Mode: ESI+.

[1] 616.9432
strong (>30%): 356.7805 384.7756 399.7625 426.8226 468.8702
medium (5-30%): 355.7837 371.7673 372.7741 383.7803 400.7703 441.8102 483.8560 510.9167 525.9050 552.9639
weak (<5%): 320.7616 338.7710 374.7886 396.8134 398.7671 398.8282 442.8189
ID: Reads as inorganic or metal-containing ion. Eluted at 41.0 min.

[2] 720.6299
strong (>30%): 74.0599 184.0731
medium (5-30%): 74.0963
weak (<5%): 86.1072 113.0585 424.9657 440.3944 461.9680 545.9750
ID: By mass alone: 74.0963 C4H12N+, 74.0599 C3H8NO+. No formula scored well. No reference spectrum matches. Eluted at 40.9 min.

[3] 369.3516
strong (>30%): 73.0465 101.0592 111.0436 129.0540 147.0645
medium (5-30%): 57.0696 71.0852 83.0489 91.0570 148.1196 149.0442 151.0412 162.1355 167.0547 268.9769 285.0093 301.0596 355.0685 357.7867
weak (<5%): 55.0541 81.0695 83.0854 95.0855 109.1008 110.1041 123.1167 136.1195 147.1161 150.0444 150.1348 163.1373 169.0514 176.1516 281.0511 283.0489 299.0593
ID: By mass alone: 149.0442 C5H9O5+, 129.0540 C6H9O3+, 111.0436 C6H7O2+, 101.0592 C5H9O2+, 83.0489 C5H7O+, 71.0852 C5H11+, 57.0696 C4H9+. No formula scored well. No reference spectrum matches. Eluted at 40.8 min.

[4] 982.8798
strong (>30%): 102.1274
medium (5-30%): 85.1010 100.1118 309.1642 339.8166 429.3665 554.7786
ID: Tentative composition C63H116NO6+. Eluted at 40.8 min.
Peak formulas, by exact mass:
  85.1010 C6H13+

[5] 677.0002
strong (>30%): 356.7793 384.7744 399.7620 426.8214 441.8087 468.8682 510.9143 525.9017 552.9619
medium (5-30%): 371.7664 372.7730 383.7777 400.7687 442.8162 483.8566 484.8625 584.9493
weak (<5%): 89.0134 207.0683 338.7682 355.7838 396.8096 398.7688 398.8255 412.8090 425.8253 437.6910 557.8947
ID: Reads as inorganic or metal-containing ion. Eluted at 40.9 min.

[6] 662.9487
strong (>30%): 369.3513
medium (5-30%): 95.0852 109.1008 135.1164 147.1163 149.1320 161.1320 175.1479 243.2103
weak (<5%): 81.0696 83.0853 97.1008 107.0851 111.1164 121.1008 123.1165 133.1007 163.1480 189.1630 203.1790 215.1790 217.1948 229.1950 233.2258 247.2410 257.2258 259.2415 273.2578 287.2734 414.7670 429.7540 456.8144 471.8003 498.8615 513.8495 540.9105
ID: Reads as inorganic or metal-containing ion. This scan alone may not settle the call. Eluted at 40.7 min.

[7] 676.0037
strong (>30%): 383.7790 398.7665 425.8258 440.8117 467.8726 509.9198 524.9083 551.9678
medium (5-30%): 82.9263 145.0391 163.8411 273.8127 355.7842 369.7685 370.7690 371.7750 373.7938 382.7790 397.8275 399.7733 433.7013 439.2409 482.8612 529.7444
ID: Reads as inorganic or metal-containing ion. Eluted at 40.7 min.

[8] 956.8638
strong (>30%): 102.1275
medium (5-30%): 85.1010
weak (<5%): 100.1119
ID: Tentative composition C61H114NO6+. Eluted at 40.8 min.
Peak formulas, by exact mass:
  85.1010 C6H13+

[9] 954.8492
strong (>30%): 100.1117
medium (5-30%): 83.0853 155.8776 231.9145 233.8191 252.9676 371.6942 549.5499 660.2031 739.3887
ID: Tentative composition C61H112NO6+. Eluted at 40.8 min.
Peak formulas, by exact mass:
  83.0853 C6H11+

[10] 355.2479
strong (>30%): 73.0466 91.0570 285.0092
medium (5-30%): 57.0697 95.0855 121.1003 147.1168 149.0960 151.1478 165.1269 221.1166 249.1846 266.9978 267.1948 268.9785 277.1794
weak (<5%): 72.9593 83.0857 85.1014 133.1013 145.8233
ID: Reads as siloxane background ion. Eluted at 41.1 min.

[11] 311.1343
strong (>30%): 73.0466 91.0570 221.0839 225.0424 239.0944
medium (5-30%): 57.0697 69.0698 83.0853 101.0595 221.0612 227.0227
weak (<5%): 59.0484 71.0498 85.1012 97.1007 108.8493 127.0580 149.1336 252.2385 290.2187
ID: Reads as siloxane background ion. Eluted at 40.7 min.

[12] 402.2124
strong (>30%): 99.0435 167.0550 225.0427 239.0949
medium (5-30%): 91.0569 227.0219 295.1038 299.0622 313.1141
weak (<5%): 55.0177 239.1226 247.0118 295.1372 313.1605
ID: Reads as siloxane background ion. Eluted at 41.0 min.

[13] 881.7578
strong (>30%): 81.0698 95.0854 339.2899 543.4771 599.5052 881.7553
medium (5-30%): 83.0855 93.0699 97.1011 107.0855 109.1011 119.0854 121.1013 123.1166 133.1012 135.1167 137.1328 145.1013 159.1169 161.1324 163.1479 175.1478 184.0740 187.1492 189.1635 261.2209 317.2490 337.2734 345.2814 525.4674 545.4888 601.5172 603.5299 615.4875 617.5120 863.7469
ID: Composition C57H101O6+; not identified further. Eluted at 40.9 min.
Peak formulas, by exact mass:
  881.7553 precursor
  863.7469 C57H99O5+ (H2O lost)
  617.5120 C39H69O5+
  601.5172 C39H69O4+
  543.4771 C36H63O3+
  337.2734 C21H37O3+
  261.2209 C18H29O+
  189.1635 C14H21+
  175.1478 C13H19+
  163.1479 C12H19+
  161.1324 C12H17+
  159.1169 C12H15+
  145.1013 C11H13+
  137.1328 C10H17+
  135.1167 C10H15+
  133.1012 C10H13+
  123.1166 C9H15+
  121.1013 C9H13+
  119.0854 C9H11+
  109.1011 C8H13+
  107.0855 C8H11+
  97.1011 C7H13+
  95.0854 C7H11+
  93.0699 C7H9+
  83.0855 C6H11+
  81.0698 C6H9+

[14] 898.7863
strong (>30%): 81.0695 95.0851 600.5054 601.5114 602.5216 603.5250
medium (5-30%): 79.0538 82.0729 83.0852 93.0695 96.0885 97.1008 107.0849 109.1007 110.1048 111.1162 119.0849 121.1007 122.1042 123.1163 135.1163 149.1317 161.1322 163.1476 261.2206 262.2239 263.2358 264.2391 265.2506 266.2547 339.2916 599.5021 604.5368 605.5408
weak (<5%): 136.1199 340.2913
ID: Composition C57H104NO6+; not identified further. This scan alone may not settle the call. Eluted at 40.9 min.

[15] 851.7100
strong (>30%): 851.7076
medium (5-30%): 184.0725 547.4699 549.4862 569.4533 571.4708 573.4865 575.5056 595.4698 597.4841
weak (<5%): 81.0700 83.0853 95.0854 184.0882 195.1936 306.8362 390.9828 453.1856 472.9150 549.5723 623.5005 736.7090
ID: By mass alone: 95.0854 C7H11+, 83.0853 C6H11+, 81.0700 C6H9+. No formula scored well. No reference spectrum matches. Eluted at 40.7 min.

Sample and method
Organism or sample type: Homo sapiens
MS platform: Orbitrap Eclipse
Material: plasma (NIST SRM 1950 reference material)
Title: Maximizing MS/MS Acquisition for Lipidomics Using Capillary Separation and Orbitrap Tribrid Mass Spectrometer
